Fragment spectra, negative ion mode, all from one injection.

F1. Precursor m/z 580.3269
59.0137, 83 [C2H3O2-]
78.9592, 760 [O3P-]
113.9503, 60
117.0197, 94 [C4H5O4-]
154.9048, 105
196.0395, 82 [C5H11NO5P-]
281.2497, 539 [C18H33O2-]
283.2654, 1000 [C18H35O2-]
302.2939, 130
480.3120, 746 [C23H47NO7P-]
506.3273, 292 [C25H49NO7P- (loss of C2H2O3)]
Assignment: A weak lead: PE 22:1;O2, C27H52NO10P, [M-H]-. (p = 0.53). Observed at 15.1 min. CE 40.

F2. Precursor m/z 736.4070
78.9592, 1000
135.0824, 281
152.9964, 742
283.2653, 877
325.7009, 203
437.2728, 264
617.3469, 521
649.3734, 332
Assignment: Candidate ion formulas, none certain: C35H63NO13P- 0.72. If C35H63NO13P-: fragments: 649.3734 C32H58O11P-, 617.3469 C31H54O10P-, 283.2653 C18H35O2-, 152.9964 C3H6O5P-, 135.0824 C9H11O-, 78.9592 O3P-. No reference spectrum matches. Observed at 15.2 min. CE 40.

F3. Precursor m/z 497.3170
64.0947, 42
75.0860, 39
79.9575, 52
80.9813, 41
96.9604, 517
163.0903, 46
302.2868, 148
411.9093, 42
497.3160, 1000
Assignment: Candidate ion formulas, none certain: C24H49O8S- 0.10. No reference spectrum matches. Observed at 15.2 min. CE 40.

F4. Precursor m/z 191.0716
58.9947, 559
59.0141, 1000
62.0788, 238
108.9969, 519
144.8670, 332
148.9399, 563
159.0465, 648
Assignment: Neutral losses: CH4O to 159.0465. No formula scored well. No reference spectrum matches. Observed at 15.2 min. CE 40.

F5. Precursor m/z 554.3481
59.0140, 204 [C2H3O2-]
78.9595, 209 [O3P-]
150.9377, 149
197.9514, 150
255.2345, 1000 [C16H31O2-]
269.1954, 151
302.2949, 389
344.1233, 163
350.7711, 150
480.3110, 637 [C23H47NO7P- (loss of C3H6O2)]
Assignment: Ion formula probably C26H53NO9P-. Likely class: Glycerophospholipids. (p = 0.89). Observed at 15.3 min. CE 40.

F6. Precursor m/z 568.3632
78.0980, 169
78.9592, 605 [O3P-]
118.1071, 197
152.9964, 1000 [C3H6O5P-]
283.2642, 783 [C18H35O2-]
302.2880, 221
462.9041, 216
481.2370, 270
508.3427, 497 [C25H51NO7P- (loss of C2H4O2)]
Assignment: Likely the lipid LPC 18:0 (C26H54NO7P, [M+HCOO]-). (p = 0.88) The spectrum may be mixed. Observed at 15.4 min. CE 40.

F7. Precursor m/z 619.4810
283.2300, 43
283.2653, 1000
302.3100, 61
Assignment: Candidate ion formulas, none certain: C34H67O9- 0.72. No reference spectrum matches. Observed at 15.4 min. CE 40.

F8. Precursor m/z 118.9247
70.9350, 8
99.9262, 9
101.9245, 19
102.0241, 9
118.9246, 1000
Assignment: Likely inorganic or metal-containing ion. (p = 0.65). Observed at 15.6 min. CE 40.

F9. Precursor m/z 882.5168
78.9591, 684 [O3P-]
115.0804, 292
126.0344, 298
152.9962, 405 [C3H6O5P-]
189.1788, 322
195.1175, 295 [C15H15-]
283.2645, 389 [C18H35O2-]
296.7742, 292
302.3026, 1000
624.6846, 289
Assignment: Ion formula probably C46H77NO13P-. (p = 0.71). Observed at 15.8 min. CE 40.

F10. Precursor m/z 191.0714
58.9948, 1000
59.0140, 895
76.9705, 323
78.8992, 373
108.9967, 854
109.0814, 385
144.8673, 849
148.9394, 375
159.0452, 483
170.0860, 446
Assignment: Ion formula probably C11H11O3-. This scan alone may not settle the call. Some main peaks are unassigned, so the spectrum may be mixed. The spectrum may be mixed. Observed at 15.8 min. CE 40.

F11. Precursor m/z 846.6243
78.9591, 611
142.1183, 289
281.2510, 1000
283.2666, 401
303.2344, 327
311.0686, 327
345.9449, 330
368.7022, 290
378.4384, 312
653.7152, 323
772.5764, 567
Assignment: Composition C46H89NO10P-; not identified further. Observed at 15.8 min. CE 40.

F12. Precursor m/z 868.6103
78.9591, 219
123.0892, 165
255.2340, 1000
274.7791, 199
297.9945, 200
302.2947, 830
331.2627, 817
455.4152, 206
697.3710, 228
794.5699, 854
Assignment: Composition C48H87NO10P-; not identified further. This scan alone may not settle the call. Observed at 15.9 min. CE 40.

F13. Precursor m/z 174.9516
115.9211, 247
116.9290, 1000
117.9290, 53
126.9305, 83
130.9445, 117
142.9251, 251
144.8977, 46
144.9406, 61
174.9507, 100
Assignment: Likely inorganic or metal-containing ion. (p = 0.80). Observed at 16.0 min. CE 40.

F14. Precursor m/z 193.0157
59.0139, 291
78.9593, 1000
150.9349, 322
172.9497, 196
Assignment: Likely inorganic or metal-containing ion. (p = 0.65) The spectrum may be mixed. Observed at 16.1 min. CE 40.

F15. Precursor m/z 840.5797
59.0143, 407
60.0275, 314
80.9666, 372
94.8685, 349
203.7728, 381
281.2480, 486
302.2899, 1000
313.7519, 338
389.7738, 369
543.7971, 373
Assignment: Composition C46H83NO10P-; not identified further. This scan alone may not settle the call. Some main peaks are unassigned, so the spectrum may be mixed. Observed at 16.3 min. CE 40.

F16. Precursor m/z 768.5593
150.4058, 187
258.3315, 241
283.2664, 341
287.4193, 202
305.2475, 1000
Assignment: Ion formula probably C43H79NO8P-. This scan alone may not settle the call. Observed at 16.5 min. CE 40.

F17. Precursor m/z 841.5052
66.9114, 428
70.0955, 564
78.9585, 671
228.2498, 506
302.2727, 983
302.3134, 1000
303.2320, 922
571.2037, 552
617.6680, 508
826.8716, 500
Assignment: Ion formula probably C48H74O10P-. Observed at 16.5 min. CE 40.

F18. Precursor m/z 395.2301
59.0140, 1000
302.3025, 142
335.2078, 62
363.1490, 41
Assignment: Candidate ion formulas, none certain: C18H35O9- 0.79. If C18H35O9-: assigned ions: 335.2078 C16H31O7-, 59.0140 C2H3O2-. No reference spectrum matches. Observed at 16.5 min. CE 40.

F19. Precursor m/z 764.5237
78.9591, 201 [O3P-]
174.0186, 67 [C2H9NO6P-]
202.9758, 75 [C6H4O6P-]
227.2020, 169 [C14H27O2-]
255.2339, 221 [C16H31O2-]
259.2450, 82
274.8810, 163
281.2495, 545 [C18H33O2-]
303.2327, 1000 [C20H31O2-]
322.8300, 84
486.4757, 77
502.0946, 109
516.4179, 78
690.5024, 87
764.5162, 234
Assignment: Ion C43H75NO8P-, likely [M-H]- of C43H76NO8P; structure open. Likely class: Glycerophospholipids. (p = 0.80). Observed at 16.6 min. CE 40.

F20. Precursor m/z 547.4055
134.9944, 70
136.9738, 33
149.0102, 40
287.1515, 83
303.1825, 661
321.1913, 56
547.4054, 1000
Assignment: Candidate ion formulas, none certain: C30H59O6S- 0.38. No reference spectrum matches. Observed at 16.6 min. CE 40.

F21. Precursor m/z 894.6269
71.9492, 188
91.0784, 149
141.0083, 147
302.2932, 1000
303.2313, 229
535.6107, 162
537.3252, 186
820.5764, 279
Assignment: Ion formula probably C50H89NO10P-. This scan alone may not settle the call. Some main peaks are unassigned, so the spectrum may be mixed. Observed at 16.6 min. CE 40.

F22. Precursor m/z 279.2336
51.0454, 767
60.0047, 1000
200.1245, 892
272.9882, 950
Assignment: Ion formula probably C18H31O2-. Some main peaks are unassigned, so the spectrum may be mixed. Observed at 16.8 min. CE 40.

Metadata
Organism: Mus musculus
Acquired on: Thermo Q Exactive HF hybrid Orbitrap
This injection: material: anterior cingulate cortex; genotype: wild type; strain: C57 (wild-type control for Shank3b); chromatography: Reversed phase; Thermo Hypersil GOLD aQ (100 x 2.1mm,1.9um); sample source: Anterior Cingulate Cortex
Project: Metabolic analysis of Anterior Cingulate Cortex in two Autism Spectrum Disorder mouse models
